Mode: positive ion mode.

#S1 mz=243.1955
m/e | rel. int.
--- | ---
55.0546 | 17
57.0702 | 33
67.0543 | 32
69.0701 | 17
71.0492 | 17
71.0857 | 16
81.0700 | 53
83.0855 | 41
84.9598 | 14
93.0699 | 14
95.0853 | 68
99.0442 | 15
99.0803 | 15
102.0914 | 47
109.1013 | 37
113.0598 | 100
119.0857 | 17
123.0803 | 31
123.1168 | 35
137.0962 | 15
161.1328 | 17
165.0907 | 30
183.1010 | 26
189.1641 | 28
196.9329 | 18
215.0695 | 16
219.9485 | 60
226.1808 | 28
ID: Likely formula C14H26O3 ([M+H]+, ion C14H27O3+). RT 116 s.
Peak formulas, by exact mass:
  55.0546 = C4H7+
  57.0702 = C4H9+
  67.0543 = C5H7+
  69.0701 = C5H9+
  71.0492 = C4H7O+
  71.0857 = C5H11+
  81.0700 = C6H9+
  83.0855 = C6H11+
  93.0699 = C7H9+
  95.0853 = C7H11+
  99.0442 = C5H7O2+
  99.0803 = C6H11O+
  109.1013 = C8H13+
  113.0598 = C6H9O2+
  119.0857 = C9H11+
  123.0803 = C8H11O+
  123.1168 = C9H15+
  161.1328 = C12H17+ (C2H10O3 lost)
  189.1641 = C14H21+ (3 H2O lost)

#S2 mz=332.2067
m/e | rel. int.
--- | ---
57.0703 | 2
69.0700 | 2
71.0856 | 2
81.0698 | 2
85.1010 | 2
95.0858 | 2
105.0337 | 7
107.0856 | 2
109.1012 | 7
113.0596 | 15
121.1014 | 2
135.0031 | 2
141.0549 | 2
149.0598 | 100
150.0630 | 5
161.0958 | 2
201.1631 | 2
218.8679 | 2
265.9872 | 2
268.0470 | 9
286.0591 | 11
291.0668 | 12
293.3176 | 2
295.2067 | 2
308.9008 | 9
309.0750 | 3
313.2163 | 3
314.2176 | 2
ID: Best ion formula, uncertain: C16H30NO6+. A better scan would help confirm this. RT 121 s.
Peak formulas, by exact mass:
  105.0337 = C7H5O+
  109.1012 = C8H13+
  113.0596 = C6H9O2+
  149.0598 = C9H9O2+

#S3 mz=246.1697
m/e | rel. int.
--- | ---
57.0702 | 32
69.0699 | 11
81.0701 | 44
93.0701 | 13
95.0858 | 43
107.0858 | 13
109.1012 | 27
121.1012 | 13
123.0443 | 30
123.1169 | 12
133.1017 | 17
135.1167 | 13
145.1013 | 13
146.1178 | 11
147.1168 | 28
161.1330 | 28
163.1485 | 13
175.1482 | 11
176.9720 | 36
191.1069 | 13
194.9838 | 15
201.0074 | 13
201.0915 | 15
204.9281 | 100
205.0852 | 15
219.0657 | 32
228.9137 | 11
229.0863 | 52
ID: Best ion formula, uncertain: C12H24NO4+. RT 125 s.

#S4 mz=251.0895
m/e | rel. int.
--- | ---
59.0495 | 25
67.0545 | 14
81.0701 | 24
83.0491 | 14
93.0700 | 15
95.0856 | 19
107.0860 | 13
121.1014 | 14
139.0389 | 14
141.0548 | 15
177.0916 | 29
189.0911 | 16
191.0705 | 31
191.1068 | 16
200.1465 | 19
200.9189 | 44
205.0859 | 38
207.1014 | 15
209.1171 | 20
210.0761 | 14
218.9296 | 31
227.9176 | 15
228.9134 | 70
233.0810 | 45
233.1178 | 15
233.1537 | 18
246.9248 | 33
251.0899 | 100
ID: Best ion formula, uncertain: C11H16NaO5+. A better scan would help confirm this. RT 127 s.

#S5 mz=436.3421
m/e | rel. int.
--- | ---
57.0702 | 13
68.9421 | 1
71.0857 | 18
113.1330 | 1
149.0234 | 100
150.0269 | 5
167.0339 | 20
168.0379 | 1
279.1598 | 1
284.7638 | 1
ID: Likely formula C26H42O4 ([M+NH4]+, ion C26H46NO4+). RT 114 s.
Peak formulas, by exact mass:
  57.0702 = C4H9+
  71.0857 = C5H11+
  149.0234 = C8H5O3+
  167.0339 = C8H7O4+
Chance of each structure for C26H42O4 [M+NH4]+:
  Dinonyl phthalate, CCCCCCCCCOC(=O)c1ccccc1C(=O)OCCCCCCCCC: 0.11
  Octyl decyl phthalate, CCCCCCCCCCOC(=O)c1ccccc1C(=O)OCCCCCCCC: 0.05
  1-O-heptyl 2-O-undecyl benzene-1,2-dicarboxylate, CCCCCCCCCCCOC(=O)c1ccccc1C(=O)OCCCCCCC: 0.04
  bis(2-ethylheptyl) benzene-1,2-dicarboxylate, CCCCCC(CC)COC(=O)c1ccccc1C(=O)OCC(CC)CCCCC: 0.03
  other: 0.77

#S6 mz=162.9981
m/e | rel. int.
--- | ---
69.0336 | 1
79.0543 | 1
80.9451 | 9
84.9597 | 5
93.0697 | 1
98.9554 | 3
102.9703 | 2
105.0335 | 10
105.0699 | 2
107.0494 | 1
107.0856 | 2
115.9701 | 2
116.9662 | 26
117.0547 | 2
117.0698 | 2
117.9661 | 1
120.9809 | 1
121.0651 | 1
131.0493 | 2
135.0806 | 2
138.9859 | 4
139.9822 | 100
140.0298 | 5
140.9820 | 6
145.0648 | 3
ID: Likely inorganic or metal-containing ion. RT 106 s.

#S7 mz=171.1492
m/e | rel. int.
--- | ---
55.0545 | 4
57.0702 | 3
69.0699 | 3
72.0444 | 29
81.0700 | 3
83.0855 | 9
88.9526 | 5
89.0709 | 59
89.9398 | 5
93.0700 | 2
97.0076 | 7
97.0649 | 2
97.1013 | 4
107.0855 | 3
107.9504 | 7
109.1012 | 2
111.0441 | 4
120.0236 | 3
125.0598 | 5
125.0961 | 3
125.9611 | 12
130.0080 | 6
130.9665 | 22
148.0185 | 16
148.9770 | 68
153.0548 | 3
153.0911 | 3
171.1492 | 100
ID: Best ion formula, uncertain: C9H19N2O+. RT 123 s.

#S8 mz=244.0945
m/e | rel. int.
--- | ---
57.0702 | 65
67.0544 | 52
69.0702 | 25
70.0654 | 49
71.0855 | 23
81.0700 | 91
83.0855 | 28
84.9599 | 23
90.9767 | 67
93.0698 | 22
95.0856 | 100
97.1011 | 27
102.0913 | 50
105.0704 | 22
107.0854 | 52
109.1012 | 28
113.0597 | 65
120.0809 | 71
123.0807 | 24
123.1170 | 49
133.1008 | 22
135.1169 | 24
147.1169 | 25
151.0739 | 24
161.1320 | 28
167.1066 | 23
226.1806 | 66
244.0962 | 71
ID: Small ions: 147.1169 C11H15+, 135.1169 C10H15+, 133.1008 C10H13+, 123.0807 C8H11O+, 120.0809 C8H10N+, 113.0597 C6H9O2+, 109.1012 C8H13+, 107.0854 C8H11+, 105.0704 C8H9+, 102.0913 C5H12NO+, 97.1011 C7H13+, 95.0856 C7H11+, 93.0698 C7H9+, 83.0855 C6H11+, 81.0700 C6H9+, 71.0855 C5H11+, 70.0654 C4H8N+, 69.0702 C5H9+, 67.0544 C5H7+, 57.0702 C4H9+. Possible markers: 120.0809 (phenylalanine immonium), 70.0654 (proline immonium). RT 110 s.

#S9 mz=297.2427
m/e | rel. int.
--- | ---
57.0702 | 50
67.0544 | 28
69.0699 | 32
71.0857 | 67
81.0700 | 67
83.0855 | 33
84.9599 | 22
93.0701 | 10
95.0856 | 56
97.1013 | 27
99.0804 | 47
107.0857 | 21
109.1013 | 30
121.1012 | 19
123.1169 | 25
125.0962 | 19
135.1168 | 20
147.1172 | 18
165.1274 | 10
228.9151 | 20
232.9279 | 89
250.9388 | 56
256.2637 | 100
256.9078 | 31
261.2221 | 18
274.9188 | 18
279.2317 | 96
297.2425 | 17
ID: Ion formula C18H33O3+; adduct and structure open. RT 120 s.
Peak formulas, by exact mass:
  57.0702 = C4H9+
  67.0544 = C5H7+
  69.0699 = C5H9+
  71.0857 = C5H11+
  81.0700 = C6H9+
  83.0855 = C6H11+
  93.0701 = C7H9+
  95.0856 = C7H11+
  97.1013 = C7H13+
  99.0804 = C6H11O+
  107.0857 = C8H11+
  109.1013 = C8H13+
  121.1012 = C9H13+
  123.1169 = C9H15+
  125.0962 = C8H13O+
  135.1168 = C10H15+
  147.1172 = C11H15+
  165.1274 = C11H17O+
  261.2221 = C18H29O+ (2 H2O lost)
  279.2317 = C18H31O2+ (H2O lost)
  297.2425 = C18H33O3+ (precursor)

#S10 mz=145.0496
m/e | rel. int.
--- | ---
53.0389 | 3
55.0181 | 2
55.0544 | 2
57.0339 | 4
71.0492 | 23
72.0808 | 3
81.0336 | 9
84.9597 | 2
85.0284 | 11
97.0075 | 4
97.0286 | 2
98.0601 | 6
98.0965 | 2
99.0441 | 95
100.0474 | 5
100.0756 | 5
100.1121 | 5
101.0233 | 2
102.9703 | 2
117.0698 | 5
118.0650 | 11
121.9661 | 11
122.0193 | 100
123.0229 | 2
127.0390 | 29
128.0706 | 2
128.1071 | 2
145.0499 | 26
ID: Ion formula C6H9O4+; adduct and structure open. RT 115 s.
Peak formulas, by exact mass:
  71.0492 = C4H7O+ (C2H2O3 lost)
  81.0336 = C5H5O+ (CH2O2 + H2O lost)
  85.0284 = C4H5O2+ (C2H4O2 lost)
  99.0441 = C5H7O2+ (CH2O2 lost)
  127.0390 = C6H7O3+ (H2O lost)
  145.0499 = C6H9O4+ (precursor)

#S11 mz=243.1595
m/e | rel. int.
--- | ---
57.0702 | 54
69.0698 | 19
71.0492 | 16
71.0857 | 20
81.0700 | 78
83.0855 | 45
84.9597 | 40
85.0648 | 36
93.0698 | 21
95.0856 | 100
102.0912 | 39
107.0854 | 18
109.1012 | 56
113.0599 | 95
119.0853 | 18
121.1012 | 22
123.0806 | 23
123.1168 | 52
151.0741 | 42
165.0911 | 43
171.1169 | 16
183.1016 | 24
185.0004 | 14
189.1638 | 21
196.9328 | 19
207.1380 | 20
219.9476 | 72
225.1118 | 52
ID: Likely formula C13H22O4 ([M+H]+, ion C13H23O4+). RT 122 s.
Peak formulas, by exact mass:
  57.0702 = C4H9+
  69.0698 = C5H9+
  71.0492 = C4H7O+
  71.0857 = C5H11+
  81.0700 = C6H9+
  83.0855 = C6H11+
  85.0648 = C5H9O+
  93.0698 = C7H9+
  95.0856 = C7H11+
  107.0854 = C8H11+
  109.1012 = C8H13+
  113.0599 = C6H9O2+
  119.0853 = C9H11+
  121.1012 = C9H13+
  123.0806 = C8H11O+
  123.1168 = C9H15+
  165.0911 = C10H13O2+ (C3H10O2 lost)
  171.1169 = C13H15+ (H8O4 lost)
  183.1016 = C10H15O3+ (C3H8O lost)
  207.1380 = C13H19O2+ (2 H2O lost)

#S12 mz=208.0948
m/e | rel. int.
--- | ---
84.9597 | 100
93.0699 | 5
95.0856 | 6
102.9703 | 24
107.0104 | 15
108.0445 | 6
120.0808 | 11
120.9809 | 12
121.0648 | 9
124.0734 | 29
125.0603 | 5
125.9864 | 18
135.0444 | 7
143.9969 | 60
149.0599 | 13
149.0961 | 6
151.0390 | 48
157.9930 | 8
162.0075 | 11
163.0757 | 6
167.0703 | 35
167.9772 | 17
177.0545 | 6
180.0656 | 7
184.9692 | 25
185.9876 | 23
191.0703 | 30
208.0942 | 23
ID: Best ion formula, uncertain: C9H15NNaO3+. Another ion of the same compound would help confirm this. Much of the strong signal is not assigned to this ion. RT 108 s.

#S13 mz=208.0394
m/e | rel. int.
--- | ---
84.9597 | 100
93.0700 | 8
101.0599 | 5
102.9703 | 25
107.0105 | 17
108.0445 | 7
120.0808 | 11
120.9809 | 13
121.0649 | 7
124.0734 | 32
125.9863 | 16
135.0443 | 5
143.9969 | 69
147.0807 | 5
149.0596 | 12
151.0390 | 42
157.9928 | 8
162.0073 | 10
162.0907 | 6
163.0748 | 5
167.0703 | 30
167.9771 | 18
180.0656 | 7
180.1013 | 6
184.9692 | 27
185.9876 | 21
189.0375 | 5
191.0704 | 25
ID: Unassigned. RT 110 s.

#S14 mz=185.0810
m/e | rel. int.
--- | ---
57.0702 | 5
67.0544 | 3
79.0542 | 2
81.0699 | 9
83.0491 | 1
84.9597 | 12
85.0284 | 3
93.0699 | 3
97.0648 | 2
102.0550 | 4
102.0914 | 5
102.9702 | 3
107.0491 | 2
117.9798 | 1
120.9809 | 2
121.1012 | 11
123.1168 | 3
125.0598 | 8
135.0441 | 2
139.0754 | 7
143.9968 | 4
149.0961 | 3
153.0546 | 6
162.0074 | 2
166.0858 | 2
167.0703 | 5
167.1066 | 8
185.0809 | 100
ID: Likely formula C9H12O4 ([M+H]+, ion C9H13O4+). RT 108 s.

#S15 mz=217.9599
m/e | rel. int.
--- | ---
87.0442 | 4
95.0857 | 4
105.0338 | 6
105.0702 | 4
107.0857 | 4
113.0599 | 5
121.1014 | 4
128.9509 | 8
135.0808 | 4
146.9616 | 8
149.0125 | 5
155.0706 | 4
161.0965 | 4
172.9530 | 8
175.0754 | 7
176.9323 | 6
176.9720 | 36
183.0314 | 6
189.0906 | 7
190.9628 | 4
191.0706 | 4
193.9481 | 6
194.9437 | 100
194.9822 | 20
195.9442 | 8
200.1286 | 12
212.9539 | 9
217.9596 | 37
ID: Likely metal adduct ion. RT 112 s.

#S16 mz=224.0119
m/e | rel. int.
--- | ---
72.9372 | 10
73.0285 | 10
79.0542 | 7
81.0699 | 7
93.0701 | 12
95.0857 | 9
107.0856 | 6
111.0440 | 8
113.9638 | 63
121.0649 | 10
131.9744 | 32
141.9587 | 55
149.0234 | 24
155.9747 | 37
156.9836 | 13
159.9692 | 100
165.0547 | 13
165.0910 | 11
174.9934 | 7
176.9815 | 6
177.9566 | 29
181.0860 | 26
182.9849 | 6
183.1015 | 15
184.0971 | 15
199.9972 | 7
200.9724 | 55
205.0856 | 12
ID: Likely iron adduct ion: FeC7H10N3O2+. RT 127 s.

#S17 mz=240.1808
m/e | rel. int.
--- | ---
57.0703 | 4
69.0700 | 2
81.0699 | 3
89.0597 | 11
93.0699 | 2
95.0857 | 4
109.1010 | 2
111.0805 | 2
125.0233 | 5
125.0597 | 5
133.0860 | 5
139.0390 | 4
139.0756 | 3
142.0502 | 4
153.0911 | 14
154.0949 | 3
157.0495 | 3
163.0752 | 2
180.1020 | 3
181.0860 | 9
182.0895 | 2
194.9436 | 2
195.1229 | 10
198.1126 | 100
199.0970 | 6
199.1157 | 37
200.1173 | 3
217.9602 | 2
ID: Best ion formula, uncertain: C10H26NO5+. A better scan would help confirm this. Much of the strong signal is not assigned to this ion. RT 117 s.

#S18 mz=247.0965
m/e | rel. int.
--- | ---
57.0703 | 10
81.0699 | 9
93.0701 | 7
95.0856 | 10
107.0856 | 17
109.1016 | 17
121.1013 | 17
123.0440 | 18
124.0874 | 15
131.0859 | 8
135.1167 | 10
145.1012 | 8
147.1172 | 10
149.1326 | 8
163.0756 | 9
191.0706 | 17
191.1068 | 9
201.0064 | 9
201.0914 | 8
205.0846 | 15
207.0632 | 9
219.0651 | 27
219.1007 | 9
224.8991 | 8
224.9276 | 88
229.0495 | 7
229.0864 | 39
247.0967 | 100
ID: Likely formula C14H14O4 ([M+H]+, ion C14H15O4+). RT 118 s.
Peak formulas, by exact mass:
  57.0703 = C4H9+
  81.0699 = C6H9+
  93.0701 = C7H9+
  95.0856 = C7H11+
  107.0856 = C8H11+
  123.0440 = C7H7O2+
  131.0859 = C10H11+
  145.1012 = C11H13+
  147.1172 = C11H15+ (C3O4 lost)
  163.0756 = C10H11O2+ (C4H4O2 lost)
  191.0706 = C11H11O3+ (C3H4O lost)
  191.1068 = C12H15O2+ (C2O2 lost)
  201.0914 = C13H13O2+ (CH2O2 lost)
  219.0651 = C12H11O4+ (C2H4 lost)
  219.1007 = C13H15O3+ (CO lost)
  229.0864 = C14H13O3+ (H2O lost)
  247.0967 = C14H15O4+ (precursor)
Chance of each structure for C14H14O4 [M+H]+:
  4-(2,4-dihydroxy-6-methylphenyl)-5-methylbenzene-1,3-diol, Cc1cc(O)cc(O)c1-c1c(C)cc(O)cc1O: 0.07
  2-(2,5-dihydroxy-4-methylphenyl)-5-methylbenzene-1,4-diol, Cc1cc(O)c(-c2cc(O)c(C)cc2O)cc1O: 0.04
  2-(2,6-dihydroxy-4-methylphenyl)-5-methylbenzene-1,3-diol, Cc1cc(O)c(-c2c(O)cc(C)cc2O)c(O)c1: 0.04
  other: 0.85

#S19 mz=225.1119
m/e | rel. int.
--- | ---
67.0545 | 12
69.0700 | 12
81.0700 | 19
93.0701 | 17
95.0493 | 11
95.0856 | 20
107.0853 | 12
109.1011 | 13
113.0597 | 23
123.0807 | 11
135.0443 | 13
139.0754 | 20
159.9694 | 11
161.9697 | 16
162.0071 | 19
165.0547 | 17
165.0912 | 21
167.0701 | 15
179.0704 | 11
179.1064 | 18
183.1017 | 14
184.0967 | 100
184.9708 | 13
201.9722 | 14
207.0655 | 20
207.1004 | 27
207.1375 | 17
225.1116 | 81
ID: Best ion formula, uncertain: C12H17O4+. RT 120 s.
Peak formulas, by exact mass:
  67.0545 = C5H7+
  69.0700 = C5H9+
  81.0700 = C6H9+
  93.0701 = C7H9+
  95.0493 = C6H7O+
  95.0856 = C7H11+
  107.0853 = C8H11+
  109.1011 = C8H13+
  113.0597 = C6H9O2+
  123.0807 = C8H11O+
  135.0443 = C8H7O2+ (C4H10O2 lost)
  139.0754 = C8H11O2+ (C4H6O2 lost)
  165.0547 = C9H9O3+ (C3H8O lost)
  165.0912 = C10H13O2+ (C2H4O2 lost)
  167.0701 = C9H11O3+ (C3H6O lost)
  179.0704 = C10H11O3+ (C2H6O lost)
  179.1064 = C11H15O2+ (CH2O2 lost)
  183.1017 = C10H15O3+ (C2H2O lost)
  225.1116 = C12H17O4+ (precursor)

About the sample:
Species: Alternaria
Instrument: Q Exactive
Material: fungal culture extract
Extract: ethyl acetate
Method: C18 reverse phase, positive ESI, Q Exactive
Time: 3 weeks
Project: Chemical and Genetic Fungal Diversity
Tags: LCMS, ALTERNARIA
